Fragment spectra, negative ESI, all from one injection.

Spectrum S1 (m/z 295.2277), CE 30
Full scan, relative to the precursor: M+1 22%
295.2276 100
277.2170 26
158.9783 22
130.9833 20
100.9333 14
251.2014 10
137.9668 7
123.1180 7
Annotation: Composition C18H31O3-; not identified further. May be an in-source fragment. It comes off at 6.7 min.

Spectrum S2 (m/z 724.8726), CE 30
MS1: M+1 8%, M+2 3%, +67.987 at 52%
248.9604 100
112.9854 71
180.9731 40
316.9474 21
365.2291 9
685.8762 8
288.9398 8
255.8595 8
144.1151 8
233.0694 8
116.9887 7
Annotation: Probably not a sample metabolite as such: salt cluster ion, C11H7O18F6Na8-. It comes off at 6.7 min.

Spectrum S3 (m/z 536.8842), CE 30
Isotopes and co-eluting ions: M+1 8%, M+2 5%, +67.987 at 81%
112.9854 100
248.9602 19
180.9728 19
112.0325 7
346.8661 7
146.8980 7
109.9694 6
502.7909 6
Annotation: Reads as inorganic or metal-containing ion. It comes off at 6.7 min.

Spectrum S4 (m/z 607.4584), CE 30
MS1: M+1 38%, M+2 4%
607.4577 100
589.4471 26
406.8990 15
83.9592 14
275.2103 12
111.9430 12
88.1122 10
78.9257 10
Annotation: Ion formula probably C36H63O7-. It comes off at 6.7 min.

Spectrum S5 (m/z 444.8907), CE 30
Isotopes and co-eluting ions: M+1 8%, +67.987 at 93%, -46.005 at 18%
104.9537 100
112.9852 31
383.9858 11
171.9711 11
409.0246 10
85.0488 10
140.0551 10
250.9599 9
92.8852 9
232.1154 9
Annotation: Reads as inorganic or metal-containing ion. It comes off at 6.8 min.

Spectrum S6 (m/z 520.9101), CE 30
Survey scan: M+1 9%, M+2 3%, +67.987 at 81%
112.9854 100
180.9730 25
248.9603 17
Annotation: Reads as inorganic or metal-containing ion. It comes off at 6.8 min.

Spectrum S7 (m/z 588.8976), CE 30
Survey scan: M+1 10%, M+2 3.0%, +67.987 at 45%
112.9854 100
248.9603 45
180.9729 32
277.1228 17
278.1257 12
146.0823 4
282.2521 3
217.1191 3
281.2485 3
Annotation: Reads as inorganic or metal-containing ion. It comes off at 6.8 min.

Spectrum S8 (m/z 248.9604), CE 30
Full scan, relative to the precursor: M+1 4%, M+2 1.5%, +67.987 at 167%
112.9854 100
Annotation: Reads as inorganic or metal-containing ion. It comes off at 6.8 min.

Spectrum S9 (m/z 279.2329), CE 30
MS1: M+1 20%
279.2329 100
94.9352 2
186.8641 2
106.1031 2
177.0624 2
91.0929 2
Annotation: Ion formula probably C18H31O2-. It comes off at 6.8 min.

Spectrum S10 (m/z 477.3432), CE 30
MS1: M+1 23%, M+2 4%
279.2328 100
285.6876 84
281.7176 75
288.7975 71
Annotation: Ion formula probably C25H49O8-. This scan alone may not settle the call. Much of the strong signal is not assigned to this ion. It comes off at 6.8 min.

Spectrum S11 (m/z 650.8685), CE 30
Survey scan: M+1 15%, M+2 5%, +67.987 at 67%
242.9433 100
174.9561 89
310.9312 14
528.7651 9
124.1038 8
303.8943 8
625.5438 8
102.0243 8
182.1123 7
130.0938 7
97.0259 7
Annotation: Reads as inorganic or metal-containing ion. This scan alone may not settle the call. It comes off at 6.8 min.

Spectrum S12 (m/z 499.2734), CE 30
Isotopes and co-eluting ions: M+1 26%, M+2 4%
499.2734 100 precursor
283.2641 60 C18H35O2-
158.9788 4
79.9571 3
419.3158 2
Annotation: Ion formula probably C26H43O7S-. It comes off at 6.8 min.

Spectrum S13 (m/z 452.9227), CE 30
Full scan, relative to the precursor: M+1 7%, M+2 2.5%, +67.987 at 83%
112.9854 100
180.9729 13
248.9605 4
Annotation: Probably not a sample metabolite as such: salt cluster ion, C7H7O14Na6-. It comes off at 6.8 min.

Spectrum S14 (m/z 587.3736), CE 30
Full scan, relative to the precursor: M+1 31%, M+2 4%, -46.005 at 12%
277.1227 100
281.2488 19 C18H33O2-
146.0821 16 C6H12NO3-
217.1193 15 C9H17N2O4-
130.0330 9 C5H8NOS-
280.2645 4 C18H34NO-
147.0592 4 C5H11N2OS-
340.2679 4
259.1120 3
Annotation: Ion formula probably C30H55N2O7S-. It comes off at 6.8 min.

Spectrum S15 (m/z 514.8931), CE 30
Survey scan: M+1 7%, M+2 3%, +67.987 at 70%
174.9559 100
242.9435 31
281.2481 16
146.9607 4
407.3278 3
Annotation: Reads as inorganic or metal-containing ion. This scan alone may not settle the call. It comes off at 6.8 min.

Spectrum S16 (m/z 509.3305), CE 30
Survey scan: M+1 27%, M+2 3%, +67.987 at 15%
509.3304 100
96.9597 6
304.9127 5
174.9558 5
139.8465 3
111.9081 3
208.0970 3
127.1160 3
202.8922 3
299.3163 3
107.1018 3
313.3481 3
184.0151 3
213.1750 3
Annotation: Ion formula probably C29H49O5S-. This ion alone may not settle the call. It comes off at 6.8 min.

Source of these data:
Species: Helicoverpa armigera
Acquired on: Thermo Fusion Tribrid Orbitrap
Time: late response (48 h)
Method: negative mode
Material: whole larvae
Medium: artificial diet
Treatment: artificial diet (control)
Run details: sample source: Late
Title: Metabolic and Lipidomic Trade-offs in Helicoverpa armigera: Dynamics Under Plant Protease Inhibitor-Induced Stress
